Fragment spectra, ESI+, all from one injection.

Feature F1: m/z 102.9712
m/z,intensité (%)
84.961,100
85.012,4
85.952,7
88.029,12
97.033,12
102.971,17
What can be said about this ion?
Likely inorganic or metal-containing ion. This scan alone may not settle the call. Estimated probability 0.76. Observed at 4.2 min.

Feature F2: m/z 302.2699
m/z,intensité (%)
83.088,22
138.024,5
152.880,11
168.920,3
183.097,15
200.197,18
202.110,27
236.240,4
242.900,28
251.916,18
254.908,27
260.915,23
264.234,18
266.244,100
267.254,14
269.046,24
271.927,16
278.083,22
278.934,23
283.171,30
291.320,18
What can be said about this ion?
Tentative composition C17H36NO3+. This scan alone may not settle the call. Much of the strong signal is not assigned to this ion. Observed at 4.6 min.

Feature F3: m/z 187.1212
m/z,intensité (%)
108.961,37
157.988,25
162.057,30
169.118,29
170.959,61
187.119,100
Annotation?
The ion is C10H16N2Na+. Another ion of the same compound would help confirm this. Much of the strong signal is not assigned to this ion. Observed at 4.3 min.

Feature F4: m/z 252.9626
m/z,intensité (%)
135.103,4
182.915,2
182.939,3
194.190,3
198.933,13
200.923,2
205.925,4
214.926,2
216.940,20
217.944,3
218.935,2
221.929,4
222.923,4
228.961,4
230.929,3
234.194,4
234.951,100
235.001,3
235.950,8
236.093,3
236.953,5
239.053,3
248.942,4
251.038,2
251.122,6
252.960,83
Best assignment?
Likely inorganic or metal-containing ion. Estimated probability 0.80. Observed at 4.4 min.

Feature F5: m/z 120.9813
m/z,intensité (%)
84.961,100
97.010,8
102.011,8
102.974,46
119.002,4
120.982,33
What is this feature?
Likely inorganic or metal-containing ion. This scan alone may not settle the call. Estimated probability 0.77. Observed at 4.5 min.

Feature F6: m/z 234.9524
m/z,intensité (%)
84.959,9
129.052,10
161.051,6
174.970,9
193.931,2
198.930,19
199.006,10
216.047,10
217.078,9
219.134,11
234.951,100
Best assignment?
Likely inorganic or metal-containing ion. This scan alone may not settle the call. Estimated probability 0.78. Observed at 4.2 min.

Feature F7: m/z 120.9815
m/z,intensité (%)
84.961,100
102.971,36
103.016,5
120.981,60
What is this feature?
Likely inorganic or metal-containing ion. This scan alone may not settle the call. Estimated probability 0.77. Observed at 4.5 min.

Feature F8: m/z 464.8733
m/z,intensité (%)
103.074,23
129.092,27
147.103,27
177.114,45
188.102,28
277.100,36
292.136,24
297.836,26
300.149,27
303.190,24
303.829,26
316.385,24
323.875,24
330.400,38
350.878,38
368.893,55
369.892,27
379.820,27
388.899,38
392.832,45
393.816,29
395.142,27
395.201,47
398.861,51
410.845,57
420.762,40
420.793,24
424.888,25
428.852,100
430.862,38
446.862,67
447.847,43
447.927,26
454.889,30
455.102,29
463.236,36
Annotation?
Precursor loses NH3 to 447.847, H2O to 446.862, 2 H2O to 428.852, 3 H2O to 410.845. Formula: undetermined. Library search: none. Observed at 4.3 min.

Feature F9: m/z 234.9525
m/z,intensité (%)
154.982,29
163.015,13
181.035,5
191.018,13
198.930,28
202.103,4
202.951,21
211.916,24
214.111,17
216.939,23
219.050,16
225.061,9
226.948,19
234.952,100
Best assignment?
Likely inorganic or metal-containing ion. This scan alone may not settle the call. Estimated probability 0.78. Observed at 4.2 min.

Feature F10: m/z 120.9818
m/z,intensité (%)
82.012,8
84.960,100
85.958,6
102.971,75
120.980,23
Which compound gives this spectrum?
Likely inorganic or metal-containing ion. This scan alone may not settle the call. Estimated probability 0.78. Observed at 4.4 min.

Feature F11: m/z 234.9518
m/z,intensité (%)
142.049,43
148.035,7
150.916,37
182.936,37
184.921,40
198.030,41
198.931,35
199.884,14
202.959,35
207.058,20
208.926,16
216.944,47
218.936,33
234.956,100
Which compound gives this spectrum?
Likely inorganic or metal-containing ion. This scan alone may not settle the call. Estimated probability 0.78. Observed at 4.3 min.

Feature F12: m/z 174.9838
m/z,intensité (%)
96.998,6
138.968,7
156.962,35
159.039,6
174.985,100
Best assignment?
Likely inorganic or metal-containing ion. Estimated probability 0.80. Observed at 4.2 min.

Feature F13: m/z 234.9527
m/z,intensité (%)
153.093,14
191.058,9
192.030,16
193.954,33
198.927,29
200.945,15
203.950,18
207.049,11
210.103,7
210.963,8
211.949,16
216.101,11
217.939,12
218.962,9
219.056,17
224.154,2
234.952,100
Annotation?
Likely inorganic or metal-containing ion. This scan alone may not settle the call. Estimated probability 0.73. Observed at 4.3 min.

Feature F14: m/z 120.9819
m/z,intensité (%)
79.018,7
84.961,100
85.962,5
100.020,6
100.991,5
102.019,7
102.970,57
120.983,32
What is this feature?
Likely calcium adduct ion: CaCH5O4+. This scan alone may not settle the call. Estimated probability 0.78. Observed at 4.2 min.

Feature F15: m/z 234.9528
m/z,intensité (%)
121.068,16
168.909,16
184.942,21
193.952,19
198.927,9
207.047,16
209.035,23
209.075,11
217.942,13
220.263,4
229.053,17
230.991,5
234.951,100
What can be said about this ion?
Likely inorganic or metal-containing ion. This scan alone may not settle the call. Estimated probability 0.75. Observed at 4.2 min.

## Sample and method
Organism or sample type: Homo sapiens
MS platform: maXis
Study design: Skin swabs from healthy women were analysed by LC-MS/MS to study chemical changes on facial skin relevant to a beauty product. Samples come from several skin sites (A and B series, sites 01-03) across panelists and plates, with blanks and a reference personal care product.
Sample metadata: clinical group: healthy; method: C18 reverse phase, ESI positive, maXis; material: facial skin swab; extract: ethanol-water 1:1
Data set: Shiseido skin samples
